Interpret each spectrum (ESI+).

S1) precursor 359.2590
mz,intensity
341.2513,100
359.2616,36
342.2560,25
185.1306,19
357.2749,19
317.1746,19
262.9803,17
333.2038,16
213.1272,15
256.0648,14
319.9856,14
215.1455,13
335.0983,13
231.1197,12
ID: Best ion formula, uncertain: C23H35O3+. Some main peaks are unassigned, so the spectrum may be mixed. It comes off at 164 s.

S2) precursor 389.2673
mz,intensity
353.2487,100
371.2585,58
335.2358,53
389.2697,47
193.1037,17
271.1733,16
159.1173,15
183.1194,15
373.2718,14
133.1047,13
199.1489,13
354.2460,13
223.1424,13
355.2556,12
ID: Likely 7-Ketodeoxycholic acid, CC(CCC(=O)O)C1CCC2C3C(=O)CC4CC(O)CCC4(C)C3CC(O)C12C or a close isomer (C24H38O5, [M+H-H2O]+). Class: Steroids and steroid derivatives. It comes off at 164 s.
Assigned peaks: 159.1173: C12H15+; 199.1489: C15H19+ (loss of C9H18O4); 335.2358: C24H31O+ (loss of 3 H2O); 353.2487: C24H33O2+ (loss of 2 H2O); 371.2585: C24H35O3+ (loss of H2O); 389.2697: precursor
Possible structures (probability): 7-Ketodeoxycholic acid, CC(CCC(=O)O)C1CCC2C3C(=O)CC4CC(O)CCC4(C)C3CC(O)C12C as [M+H-H2O]+ 33%; CC(CCC(=O)O)C1CCC2C3=CCC4CC(O)CCC4(C)C3=CC(O)C21C as [M+H]+ 4%; not listed 63%

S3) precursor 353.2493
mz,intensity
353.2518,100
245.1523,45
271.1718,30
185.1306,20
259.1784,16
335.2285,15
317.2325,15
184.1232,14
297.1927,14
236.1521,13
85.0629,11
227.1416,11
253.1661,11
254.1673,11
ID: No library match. No confident formula. It comes off at 165 s.

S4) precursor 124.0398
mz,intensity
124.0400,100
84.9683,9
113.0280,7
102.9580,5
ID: Best ion formula, uncertain: C6H6NO2+. It comes off at 183 s.

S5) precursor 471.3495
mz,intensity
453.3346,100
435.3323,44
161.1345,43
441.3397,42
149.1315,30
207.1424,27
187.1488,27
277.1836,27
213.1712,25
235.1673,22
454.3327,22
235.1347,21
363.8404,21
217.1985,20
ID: The ion is C30H47O4+. It comes off at 189 s.

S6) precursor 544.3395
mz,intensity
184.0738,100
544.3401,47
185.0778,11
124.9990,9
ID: Likely formula C28H50NO7P ([M+H]+, ion C28H51NO7P+). It comes off at 225 s.
Assigned peaks: 124.9990: C2H6O4P+; 184.0738: C5H15NO4P+; 544.3401: precursor

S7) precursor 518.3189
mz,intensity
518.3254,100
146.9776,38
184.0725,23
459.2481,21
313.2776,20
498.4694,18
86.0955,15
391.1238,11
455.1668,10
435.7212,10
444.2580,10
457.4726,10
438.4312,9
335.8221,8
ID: Best ion formula, uncertain: C24H50NNaO7P+. This scan alone may not settle the call. It comes off at 239 s.

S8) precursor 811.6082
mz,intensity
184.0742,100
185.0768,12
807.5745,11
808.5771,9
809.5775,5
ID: Tentatively the lipid PC 38:4 (C46H84NO8P, [M+H]+). The selected precursor is its M+1 isotope peak. It comes off at 378 s.

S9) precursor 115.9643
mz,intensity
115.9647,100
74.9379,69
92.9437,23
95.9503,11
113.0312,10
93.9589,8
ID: Likely inorganic or metal-containing ion. This scan alone may not settle the call. It comes off at 440 s.

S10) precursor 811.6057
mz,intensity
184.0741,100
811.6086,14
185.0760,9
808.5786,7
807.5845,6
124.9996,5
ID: Probably PC 38:4, C46H84NO8P, as [M+H]+. The selected precursor is its M+1 isotope peak. It comes off at 449 s.

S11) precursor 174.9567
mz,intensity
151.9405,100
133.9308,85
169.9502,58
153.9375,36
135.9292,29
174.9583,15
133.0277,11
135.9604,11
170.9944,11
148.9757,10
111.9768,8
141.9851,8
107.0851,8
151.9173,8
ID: Likely inorganic or metal-containing ion. It comes off at 539 s.

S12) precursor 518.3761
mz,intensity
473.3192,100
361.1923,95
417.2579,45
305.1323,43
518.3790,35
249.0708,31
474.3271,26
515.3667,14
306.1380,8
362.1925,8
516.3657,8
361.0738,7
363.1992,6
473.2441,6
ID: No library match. No confident formula. Mass differences fit C2H7N to 473.3192. It comes off at 557 s.

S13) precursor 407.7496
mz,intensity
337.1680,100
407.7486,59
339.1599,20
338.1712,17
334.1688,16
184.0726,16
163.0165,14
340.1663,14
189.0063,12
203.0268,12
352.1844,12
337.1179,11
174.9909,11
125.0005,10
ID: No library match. No confident formula. It comes off at 573 s.

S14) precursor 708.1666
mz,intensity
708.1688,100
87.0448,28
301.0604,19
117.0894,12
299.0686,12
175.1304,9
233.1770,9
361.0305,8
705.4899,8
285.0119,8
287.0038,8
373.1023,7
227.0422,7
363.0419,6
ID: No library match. No confident formula. It comes off at 597 s.

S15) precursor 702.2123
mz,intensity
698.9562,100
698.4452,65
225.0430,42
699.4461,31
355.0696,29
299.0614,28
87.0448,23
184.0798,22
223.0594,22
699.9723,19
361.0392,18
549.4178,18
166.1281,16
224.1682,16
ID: Likely siloxane background ion. This scan alone may not settle the call. It comes off at 602 s.

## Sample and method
Organism: Mus musculus
MS platform: maXis
Material: serum
Treatment: poly I:C, Streptococcus
Title: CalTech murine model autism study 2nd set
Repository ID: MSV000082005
